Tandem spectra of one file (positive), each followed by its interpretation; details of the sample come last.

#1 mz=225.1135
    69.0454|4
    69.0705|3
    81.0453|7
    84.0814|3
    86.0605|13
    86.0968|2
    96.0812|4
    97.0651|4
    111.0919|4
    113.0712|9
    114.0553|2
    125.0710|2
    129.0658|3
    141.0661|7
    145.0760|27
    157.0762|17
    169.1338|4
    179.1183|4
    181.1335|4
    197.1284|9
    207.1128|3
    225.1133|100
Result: Small ions: 157.0762 C10H9N2+, 145.0760 C9H9N2+, 97.0651 C6H9O+, 96.0812 C6H10N+, 86.0968 C5H12N+, 86.0605 C4H8NO+, 84.0814 C5H10N+, 81.0453 C4H5N2+. Eluted at 0.5 min.

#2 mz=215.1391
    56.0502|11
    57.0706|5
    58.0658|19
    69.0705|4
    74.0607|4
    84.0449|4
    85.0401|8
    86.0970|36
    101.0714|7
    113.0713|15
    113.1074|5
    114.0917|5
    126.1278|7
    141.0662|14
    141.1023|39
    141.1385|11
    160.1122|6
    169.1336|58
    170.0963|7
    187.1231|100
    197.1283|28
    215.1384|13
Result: C10H19N2O3+; most likely C10H18N2O3 as [M+H]+. No structure assigned. Eluted at 0.9 min.
Candidates for C10H18N2O3 [M+H]+, with the chance of each: CC(C)CC1NC(=O)C(C(C)O)NC1=O 16%; 3-butan-2-yl-6-(1-hydroxyethyl)piperazine-2,5-dione, CCC(C)C1NC(=O)C(C(C)O)NC1=O (in silico) 10%; something else 74%
Peak assignments: 215.1384 C10H19N2O3+ (precursor); 197.1283 C10H17N2O2+ (loss of H2O); 169.1336 C9H17N2O+ (loss of CH2O2); 141.1385 C8H17N2+ (loss of C2H2O3); 141.1023 C7H13N2O+ (loss of C3H6O2); 141.0662 C6H9N2O2+ (loss of C4H10O); 126.1278 C8H16N+ (loss of C2H3NO3); 114.0917 C6H12NO+; 113.1074 C6H13N2+; 113.0713 C5H9N2O+; 101.0714 C4H9N2O+; 86.0970 C5H12N+; 85.0401 C3H5N2O+; 84.0449 C4H6NO+; 74.0607 C3H8NO+; 69.0705 C5H9+; 58.0658 C3H8N+; 57.0706 C4H9+; 56.0502 C3H6N+

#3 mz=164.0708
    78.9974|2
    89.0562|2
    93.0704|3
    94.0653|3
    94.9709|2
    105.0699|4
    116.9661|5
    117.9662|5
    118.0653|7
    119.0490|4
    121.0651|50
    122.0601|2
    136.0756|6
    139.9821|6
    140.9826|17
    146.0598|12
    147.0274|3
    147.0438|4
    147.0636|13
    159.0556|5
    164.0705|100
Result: C9H10NO2+; most likely C9H9NO2 as [M+H]+. No structure assigned. Eluted at 1.4 min.
Peak assignments: 164.0705 C9H10NO2+ (precursor); 147.0438 C9H7O2+ (loss of NH3); 146.0598 C9H8NO+ (loss of H2O); 136.0756 C8H10NO+ (loss of CO); 122.0601 C7H8NO+ (loss of C2H2O); 121.0651 C8H9O+ (loss of HNCO); 119.0490 C8H7O+ (loss of CH3NO); 118.0653 C8H8N+ (loss of CH2O2); 105.0699 C8H9+ (loss of CHNO2); 94.0653 C6H8N+ (loss of C3H2O2); 93.0704 C7H9+ (loss of C2HNO2)

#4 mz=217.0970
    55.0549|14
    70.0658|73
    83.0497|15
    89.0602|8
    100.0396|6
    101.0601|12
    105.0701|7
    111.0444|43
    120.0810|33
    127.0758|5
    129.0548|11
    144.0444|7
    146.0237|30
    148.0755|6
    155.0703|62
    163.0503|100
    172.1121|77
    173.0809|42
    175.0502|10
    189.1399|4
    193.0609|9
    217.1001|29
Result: Ion formula probably C12H13N2O2+. This ion alone may not settle the call. Eluted at 2.0 min.
Peak assignments: 217.1001 C12H13N2O2+ (precursor); 175.0502 C9H7N2O2+ (loss of C3H6); 163.0503 C8H7N2O2+ (loss of C4H6); 148.0755 C9H10NO+ (loss of C3H3NO); 144.0444 C9H6NO+ (loss of C3H7NO); 120.0810 C8H10N+ (loss of C4H3NO2); 111.0444 C6H7O2+; 105.0701 C8H9+; 101.0601 C5H9O2+; 100.0396 C4H6NO2+; 83.0497 C5H7O+; 70.0658 C4H8N+; 55.0549 C4H7+

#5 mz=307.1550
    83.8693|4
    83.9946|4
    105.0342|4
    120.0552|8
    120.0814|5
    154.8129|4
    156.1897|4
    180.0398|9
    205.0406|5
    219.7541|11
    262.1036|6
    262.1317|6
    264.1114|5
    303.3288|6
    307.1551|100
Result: Ion formula probably C18H19N4O+. This ion alone may not settle the call. Eluted at 2.9 min.

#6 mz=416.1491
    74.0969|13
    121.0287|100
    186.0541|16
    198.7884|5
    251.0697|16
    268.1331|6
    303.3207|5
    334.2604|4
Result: Tentative formulas, best first: C17H26N3O7S+ 0.47. Small ions: 74.0969 C4H12N+. Eluted at 3.7 min.

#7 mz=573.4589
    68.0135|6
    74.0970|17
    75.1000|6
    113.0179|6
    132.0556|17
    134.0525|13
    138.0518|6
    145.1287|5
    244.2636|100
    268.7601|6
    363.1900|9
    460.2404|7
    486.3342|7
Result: Tentative formulas, best first: C30H61N4O6+ 0.08. Small ions: 132.0556 C7H6N3+, 74.0970 C4H12N+, 68.0135 C3H2NO+. Eluted at 4.3 min.

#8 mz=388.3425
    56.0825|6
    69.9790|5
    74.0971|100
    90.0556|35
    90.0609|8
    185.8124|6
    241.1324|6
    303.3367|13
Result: C22H46NO4+; most likely C22H45NO4 as [M+H]+. No structure assigned. Eluted at 4.4 min.
Peak assignments: 90.0556 C3H8NO2+; 74.0971 C4H12N+

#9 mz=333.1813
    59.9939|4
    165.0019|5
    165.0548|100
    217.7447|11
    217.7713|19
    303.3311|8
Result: Tentatively Isoxaben, CCC(C)(CC)c1cc(NC(=O)c2c(OC)cccc2OC)on1 (C18H24N2O4, [M+H]+). Class: Benzene and substituted derivatives. Eluted at 4.7 min.
Candidates for C18H24N2O4 [M+H]+, with the chance of each: Isoxaben, CCC(C)(CC)c1cc(NC(=O)c2c(OC)cccc2OC)on1 66%; something else 34%
Peak assignments: 165.0548 C9H9O3+

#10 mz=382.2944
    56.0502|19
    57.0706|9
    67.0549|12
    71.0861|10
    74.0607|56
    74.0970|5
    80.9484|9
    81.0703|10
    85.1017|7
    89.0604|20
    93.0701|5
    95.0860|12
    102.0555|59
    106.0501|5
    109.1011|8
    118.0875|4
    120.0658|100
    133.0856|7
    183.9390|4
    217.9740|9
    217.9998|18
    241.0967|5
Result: Ion formula probably C22H40NO4+. Class: Carboxylic acids and derivatives. Eluted at 4.8 min.
Peak assignments: 120.0658 C4H10NO3+; 109.1011 C8H13+; 106.0501 C3H8NO3+; 102.0555 C4H8NO2+; 95.0860 C7H11+; 93.0701 C7H9+; 85.1017 C6H13+; 81.0703 C6H9+; 74.0970 C4H12N+; 74.0607 C3H8NO+; 71.0861 C5H11+; 67.0549 C5H7+; 57.0706 C4H9+; 56.0502 C3H6N+

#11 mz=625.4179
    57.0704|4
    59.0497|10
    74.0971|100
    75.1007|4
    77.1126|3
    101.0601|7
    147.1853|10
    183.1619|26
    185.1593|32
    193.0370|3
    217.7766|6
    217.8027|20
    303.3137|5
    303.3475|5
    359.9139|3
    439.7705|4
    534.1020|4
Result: Small ions: 101.0601 C5H9O2+, 59.0497 C3H7O+. Eluted at 5.1 min.

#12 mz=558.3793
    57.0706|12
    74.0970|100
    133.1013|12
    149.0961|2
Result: Tentative formulas, best first: C33H52NO6+ 0.88. If C33H52NO6+: assigned ions: 133.1013 C10H13+, 74.0970 C4H12N+, 57.0706 C4H9+. Eluted at 5.2 min.

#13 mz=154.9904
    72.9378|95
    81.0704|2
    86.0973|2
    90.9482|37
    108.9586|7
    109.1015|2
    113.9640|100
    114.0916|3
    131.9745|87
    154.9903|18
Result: Reads as inorganic or metal-containing ion. Eluted at 5.3 min.

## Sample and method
Organism: Bacillus subtilis
Study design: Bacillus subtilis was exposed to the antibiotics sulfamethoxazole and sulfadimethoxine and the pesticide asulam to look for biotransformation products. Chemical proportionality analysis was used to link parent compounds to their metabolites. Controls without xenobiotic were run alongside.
Treatment: asulam
Study: ChemProp2-Xenobiotic Metabolism
